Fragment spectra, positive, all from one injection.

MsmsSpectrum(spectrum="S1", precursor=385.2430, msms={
    119.087: (14, "C9H11+"),
    131.088: 14,
    133.102: (12, "C10H13+"),
    147.117: (22, "C11H15+"),
    149.095: 15,
    157.103: 17,
    159.116: (25, "C12H15+"),
    161.135: 19,
    173.134: (16, "C13H17+"),
    199.148: (15, "C15H19+"),
    211.148: (12, "C16H19+"),
    253.197: (63, "C19H25+"),
    271.207: (16, "C19H27O+"),
    321.220: (12, "C23H29O+ loss of CH2O2 + H2O"),
    331.208: (18, "C24H27O+ loss of 3 H2O"),
    339.233: (16, "C23H31O2+ loss of CH2O2"),
    349.217: (100, "C24H29O2+ loss of 2 H2O"),
    367.228: (91, "C24H31O3+ loss of H2O")
})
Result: [M+H]+ of C24H32O4; probably Resibufogenin, CC12CCC(O)CC1CCC1C2CCC2(C)C(c3ccc(=O)oc3)CC3OC312 or a near isomer. This scan alone may not settle the call. Retention 397 s.
Ranked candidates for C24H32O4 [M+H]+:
Resibufogenin, CC12CCC(O)CC1CCC1C2CCC2(C)C(c3ccc(=O)oc3)CC3OC312: 0.43
Scillarenin, CC12CCC(O)C=C1CCC1C2CCC2(C)C(c3ccc(=O)oc3)CCC12O: 0.12
CC12CCC3C(CCC4CC(O)CCC43C)C1=CC(O)C2c1ccc(=O)oc1: 0.10
CC12CCC3C(CCC4(O)CC(O)CCC34C)C1=CCC2c1ccc(=O)oc1: 0.07
CC12CCC(O)CC1CCC1C2CCC2(C)C(c3ccc(=O)oc3)CC(=O)C12: 0.04
other: 0.24

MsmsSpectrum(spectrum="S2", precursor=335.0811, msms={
    134.960: 4,
    197.984: 3,
    213.058: 8,
    215.984: 3,
    229.050: (100, "C13H9O4+"),
    230.052: 4,
    241.049: (5, "C14H9O4+ loss of C2H7ClN2"),
    257.044: 11,
    257.977: 4,
    275.053: 9,
    285.039: 9,
    289.073: (83, "C15H14ClN2O2+ loss of CH2O2"),
    317.061: 5
})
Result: Ion C16H16ClN2O4+, likely [M+H]+ of C16H15ClN2O4; structure open. Retention 403 s.
Ranked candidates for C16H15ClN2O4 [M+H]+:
COC(=O)C(O)C(=O)Nc1ccc(Cl)cc1Nc1ccccc1 (in silico): 0.12
other: 0.88

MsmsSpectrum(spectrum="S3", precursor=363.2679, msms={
    75.061: 8,
    102.006: 10,
    102.897: 9,
    120.083: 12,
    138.136: 9,
    149.965: 9,
    185.139: 10,
    190.021: 9,
    204.176: (100, "C14H22N+"),
    207.001: 10,
    225.011: 11,
    235.099: 9,
    261.088: 15,
    263.080: 8,
    282.179: 8,
    285.119: 8,
    298.961: 10,
    363.267: (44, "C21H35N2O3+ (precursor)")
})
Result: Ion C21H35N2O3+, likely [M+H]+ of C21H34N2O3; structure open. This scan alone may not settle the call. Retention 407 s.
Ranked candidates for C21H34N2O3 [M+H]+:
CCCCCCNC(Cc1ccccc1)C(=O)NC(CC(C)C)C(=O)O (in silico): 0.10
other: 0.90

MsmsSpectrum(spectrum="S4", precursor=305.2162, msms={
    97.067: 4,
    111.080: (38, "C7H11O+"),
    123.081: (9, "C8H11O+"),
    137.096: (7, "C9H13O+"),
    149.096: (5, "C10H13O+"),
    159.116: 4,
    169.098: 4,
    227.070: 4,
    241.196: (8, "C18H25+ loss of CH2O2 + H2O"),
    251.185: 6,
    257.185: 5,
    269.191: (30, "C19H25O+ loss of 2 H2O"),
    287.200: (100, "C19H27O2+ loss of H2O"),
    288.198: 3
})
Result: Tentative composition C19H29O3+. Retention 412 s.

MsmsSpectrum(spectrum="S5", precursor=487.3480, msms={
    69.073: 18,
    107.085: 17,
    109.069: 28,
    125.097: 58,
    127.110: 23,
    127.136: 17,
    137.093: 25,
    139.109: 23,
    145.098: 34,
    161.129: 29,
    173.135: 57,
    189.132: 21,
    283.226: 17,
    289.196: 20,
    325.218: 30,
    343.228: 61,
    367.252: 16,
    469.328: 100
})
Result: Low-mass fragments fit 125.097 C8H13O+. Formula: undetermined. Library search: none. Retention 413 s.

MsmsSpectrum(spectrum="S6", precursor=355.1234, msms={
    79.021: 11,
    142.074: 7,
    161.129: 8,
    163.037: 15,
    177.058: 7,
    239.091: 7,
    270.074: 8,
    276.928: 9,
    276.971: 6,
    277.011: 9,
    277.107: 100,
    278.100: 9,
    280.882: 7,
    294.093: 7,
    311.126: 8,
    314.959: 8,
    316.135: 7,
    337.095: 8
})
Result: Tentative formulas, best first: C18H19N4O2S+ (53% of fragment height). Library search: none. Retention 417 s.

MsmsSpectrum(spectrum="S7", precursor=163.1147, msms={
    84.961: 3,
    107.050: (57, "C7H7O+ loss of C4H8"),
    135.081: (55, "C9H11O+ loss of C2H4"),
    163.112: (100, "C11H15O+ (precursor)")
})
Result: Ion C11H15O+, likely [M+H]+ of C11H14O; structure open. Retention 420 s.

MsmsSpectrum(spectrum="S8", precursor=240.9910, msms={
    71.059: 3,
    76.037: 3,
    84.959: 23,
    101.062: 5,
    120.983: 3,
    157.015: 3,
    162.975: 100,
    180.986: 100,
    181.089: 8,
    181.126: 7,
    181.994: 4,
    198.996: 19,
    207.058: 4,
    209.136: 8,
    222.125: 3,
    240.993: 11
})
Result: Likely inorganic or metal-containing ion. Retention 421 s.

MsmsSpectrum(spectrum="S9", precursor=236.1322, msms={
    101.059: (45, "C5H9O2+"),
    148.074: 6,
    176.107: (77, "C11H14NO+ loss of C2H4O2"),
    204.103: (5, "C12H14NO2+ loss of CH4O"),
    208.134: (100, "C12H18NO2+ loss of CO"),
    236.128: (90, "C13H18NO3+ (precursor)")
})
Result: Ion C13H18NO3+, likely [M+H]+ of C13H17NO3; structure open. Retention 423 s.

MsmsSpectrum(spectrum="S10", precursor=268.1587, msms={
    101.060: (21, "C5H9O2+"),
    148.079: 4,
    176.107: (33, "C11H14NO+ loss of C3H8O3"),
    204.102: (11, "C12H14NO2+ loss of C2H8O2"),
    208.134: (100, "C12H18NO2+ loss of C2H4O2"),
    209.140: 3,
    236.129: (85, "C13H18NO3+ loss of CH4O"),
    240.162: 3
})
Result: Ion C14H22NO4+, likely [M+H]+ of C14H21NO4; structure open. Retention 424 s.

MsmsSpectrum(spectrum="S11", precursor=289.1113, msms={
    81.072: 5,
    97.064: (5, "C6H9O+"),
    101.000: 7,
    117.070: (4, "C9H9+"),
    133.101: (3, "C10H13+"),
    161.096: (3, "C11H13O+"),
    177.058: 3,
    187.041: (12, "C11H7O3+"),
    215.033: (38, "C12H7O4+ loss of C4H10O"),
    229.050: (26, "C13H9O4+ loss of C3H8O"),
    233.044: (14, "C12H9O5+ loss of C4H8"),
    247.067: 17,
    247.096: (5, "C14H15O4+ loss of C2H2O"),
    250.023: 5,
    261.216: 5,
    266.083: 4,
    271.096: (14, "C16H15O4+ loss of H2O"),
    289.108: (100, "C16H17O5+ (precursor)")
})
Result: Tentative composition C16H17O5+. This scan alone may not settle the call. Retention 442 s.
Ranked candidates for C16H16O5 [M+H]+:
COc1ccc(OC)c2c1C(=O)C(=O)C1=C2OC(C)CC1: 0.11
COc1ccc(OC)c2c1C(=O)C1=C(OC(C)CC1)C2=O: 0.03
other: 0.86

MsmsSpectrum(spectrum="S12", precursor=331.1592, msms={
    203.035: (16, "C11H7O4+"),
    204.036: 1,
    215.070: (3, "C13H11O3+"),
    217.052: 8,
    229.087: (3, "C14H13O3+"),
    243.100: (1, "C15H15O3+ loss of C4H8O2"),
    257.079: 2,
    271.097: 1,
    271.131: 1,
    275.092: (22, "C15H15O5+ loss of C4H8"),
    276.096: 1,
    289.109: (20, "C16H17O5+ loss of C3H6"),
    331.154: (100, "C19H23O5+ (precursor)")
})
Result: Ion C19H23O5+, likely [M+H]+ of C19H22O5; structure open. Retention 450 s.
Ranked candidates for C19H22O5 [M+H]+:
COc1cc(CCCOC(=O)CCc2ccc(O)cc2)ccc1O: 0.18
other: 0.82

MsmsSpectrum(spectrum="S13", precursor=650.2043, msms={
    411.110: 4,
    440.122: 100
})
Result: Tentative formulas, best first: C37H32NO10+ (72% of fragment height). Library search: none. Retention 452 s.

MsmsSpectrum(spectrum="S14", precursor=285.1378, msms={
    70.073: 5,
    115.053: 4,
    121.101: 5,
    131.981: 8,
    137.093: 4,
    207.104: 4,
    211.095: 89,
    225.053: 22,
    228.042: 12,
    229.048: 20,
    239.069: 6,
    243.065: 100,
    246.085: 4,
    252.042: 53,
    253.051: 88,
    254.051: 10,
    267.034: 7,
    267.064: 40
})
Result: Reads as calcium adduct ion (CaC13H25O4+). Retention 457 s.

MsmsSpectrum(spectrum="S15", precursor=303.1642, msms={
    123.045: (100, "C7H7O2+"),
    133.066: (7, "C9H9O+"),
    137.060: (6, "C8H9O2+"),
    151.076: 3,
    175.112: (21, "C12H15O+"),
    193.123: (38, "C12H17O2+")
})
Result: Ion C18H23O4+, likely [M+H]+ of C18H22O4; structure open. Retention 460 s.
Ranked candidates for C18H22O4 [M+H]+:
Nordihydroguaiaretic acid, CC(Cc1ccc(O)c(O)c1)C(C)Cc1ccc(O)c(O)c1: 0.14
other: 0.86

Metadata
Instrument: Maxis II HD Bruker q-TOF
Run details: material: NIH natural products library plate 15; method: filtering window 1 Da
Title: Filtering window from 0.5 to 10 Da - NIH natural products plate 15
